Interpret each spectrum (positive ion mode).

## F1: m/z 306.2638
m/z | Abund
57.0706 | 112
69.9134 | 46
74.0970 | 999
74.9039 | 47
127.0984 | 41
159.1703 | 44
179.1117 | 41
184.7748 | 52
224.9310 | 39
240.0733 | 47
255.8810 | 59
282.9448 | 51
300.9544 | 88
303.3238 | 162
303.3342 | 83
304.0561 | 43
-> Best ion formula, uncertain: C16H36NO4+. (p = 0.65). It comes off at 5.4 min.
Annotated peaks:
  57.0706 C4H9+
  74.0970 C4H12N+

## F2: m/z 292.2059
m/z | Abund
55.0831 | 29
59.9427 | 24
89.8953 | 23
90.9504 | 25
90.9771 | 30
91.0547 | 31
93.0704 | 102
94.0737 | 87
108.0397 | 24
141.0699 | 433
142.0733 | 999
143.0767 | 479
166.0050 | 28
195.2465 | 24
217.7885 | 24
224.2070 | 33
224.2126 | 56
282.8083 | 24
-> Ion formula C21H26N+; adduct and structure open. A better scan would help confirm this. Some main peaks are unassigned, so the spectrum may be mixed. It comes off at 6.9 min.

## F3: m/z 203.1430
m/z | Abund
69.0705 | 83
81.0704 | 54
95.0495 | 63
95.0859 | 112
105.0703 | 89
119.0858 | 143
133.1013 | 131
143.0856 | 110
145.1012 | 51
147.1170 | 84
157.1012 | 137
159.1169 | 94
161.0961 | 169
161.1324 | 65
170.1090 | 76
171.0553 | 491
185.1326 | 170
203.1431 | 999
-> Ion formula C14H19O+; adduct and structure open. (p = 1.00). It comes off at 10.0 min.
Annotated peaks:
  69.0705 C5H9+ (loss of C9H10O)
  81.0704 C6H9+ (loss of C8H10O)
  95.0495 C6H7O+ (loss of C8H12)
  95.0859 C7H11+ (loss of C7H8O)
  105.0703 C8H9+ (loss of C6H10O)
  119.0858 C9H11+ (loss of C5H8O)
  133.1013 C10H13+ (loss of C4H6O)
  143.0856 C11H11+ (loss of C3H8O)
  145.1012 C11H13+ (loss of C3H6O)
  147.1170 C11H15+ (loss of C3H4O)
  157.1012 C12H13+ (loss of C2H6O)
  159.1169 C12H15+ (loss of C2H4O)
  161.0961 C11H13O+ (loss of C3H6)
  161.1324 C12H17+ (loss of C2H2O)
  170.1090 C13H14+•
  185.1326 C14H17+ (loss of H2O)
  203.1431 C14H19O+ precursor

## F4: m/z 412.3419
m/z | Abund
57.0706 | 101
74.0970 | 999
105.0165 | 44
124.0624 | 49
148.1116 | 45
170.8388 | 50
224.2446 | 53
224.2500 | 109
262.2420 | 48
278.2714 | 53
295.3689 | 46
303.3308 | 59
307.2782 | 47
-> Ion formula C24H46NO4+; adduct and structure open. A better scan would help confirm this. (p = 0.95). It comes off at 10.1 min.
Annotated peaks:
  57.0706 C4H9+
  74.0970 C4H12N+
  148.1116 C10H14N+

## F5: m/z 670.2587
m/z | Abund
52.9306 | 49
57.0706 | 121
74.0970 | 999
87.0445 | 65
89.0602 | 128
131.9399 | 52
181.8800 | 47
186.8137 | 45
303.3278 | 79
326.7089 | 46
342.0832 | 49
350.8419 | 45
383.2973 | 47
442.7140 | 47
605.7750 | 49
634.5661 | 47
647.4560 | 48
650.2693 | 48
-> Small ions: 89.0602 C4H9O2+, 87.0445 C4H7O2+. It comes off at 11.1 min.

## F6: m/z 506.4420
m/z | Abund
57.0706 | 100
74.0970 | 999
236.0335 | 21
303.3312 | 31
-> Best ion formula, uncertain: C28H60NO6+. A better scan would help confirm this. (p = 0.78). It comes off at 11.2 min.
Annotated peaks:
  57.0706 C4H9+

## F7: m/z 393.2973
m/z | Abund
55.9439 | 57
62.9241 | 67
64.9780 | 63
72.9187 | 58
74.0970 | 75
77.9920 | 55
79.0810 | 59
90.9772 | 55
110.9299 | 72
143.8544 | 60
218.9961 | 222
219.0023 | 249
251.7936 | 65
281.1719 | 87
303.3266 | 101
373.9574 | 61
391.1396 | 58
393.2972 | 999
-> Best ion formula, uncertain: C22H42NaO4+. This spectrum alone may not be enough to confirm it. It comes off at 12.3 min.

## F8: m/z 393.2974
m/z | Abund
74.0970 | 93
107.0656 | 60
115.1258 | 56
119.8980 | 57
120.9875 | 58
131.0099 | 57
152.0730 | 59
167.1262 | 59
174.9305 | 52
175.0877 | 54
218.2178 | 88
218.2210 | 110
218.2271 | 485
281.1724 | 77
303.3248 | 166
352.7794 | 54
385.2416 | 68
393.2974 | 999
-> Best ion formula, uncertain: C22H42NaO4+. This spectrum alone may not be enough to confirm it. It comes off at 13.1 min.

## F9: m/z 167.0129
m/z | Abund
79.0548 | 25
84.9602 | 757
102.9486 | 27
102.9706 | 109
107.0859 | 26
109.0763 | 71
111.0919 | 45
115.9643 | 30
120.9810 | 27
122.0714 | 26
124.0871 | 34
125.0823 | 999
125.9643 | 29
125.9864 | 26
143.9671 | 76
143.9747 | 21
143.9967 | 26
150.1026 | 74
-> Unknown. It comes off at 14.0 min.

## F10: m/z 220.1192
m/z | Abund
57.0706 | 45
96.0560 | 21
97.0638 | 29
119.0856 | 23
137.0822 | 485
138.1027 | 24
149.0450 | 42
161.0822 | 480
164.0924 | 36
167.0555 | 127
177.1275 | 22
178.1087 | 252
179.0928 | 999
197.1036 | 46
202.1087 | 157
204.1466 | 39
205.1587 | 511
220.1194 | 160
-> Best ion formula, uncertain: C10H14N5O+. (p = 0.64). It comes off at 14.7 min.
Annotated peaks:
  57.0706 C4H9+ (loss of C6H5N5O)
  137.0822 C6H9N4+ (loss of C4H5NO)
  149.0450 C6H5N4O+ (loss of C4H9N)
  161.0822 C8H9N4+ (loss of C2H5NO)
  178.1087 C8H12N5+ (loss of C2H2O)
  179.0928 C8H11N4O+ (loss of C2H3N)
  202.1087 C10H12N5+ (loss of H2O)
  220.1194 C10H14N5O+ precursor

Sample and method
MS platform: Q Exactive HF
Study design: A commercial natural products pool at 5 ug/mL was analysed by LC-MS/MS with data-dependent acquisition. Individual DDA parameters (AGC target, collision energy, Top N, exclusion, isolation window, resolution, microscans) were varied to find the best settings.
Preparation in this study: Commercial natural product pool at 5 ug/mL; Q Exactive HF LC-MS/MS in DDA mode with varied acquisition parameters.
Dose: 5 ug/mL
Method: DDA, MS2 resolution 60K
Material: commercial natural products pool
Data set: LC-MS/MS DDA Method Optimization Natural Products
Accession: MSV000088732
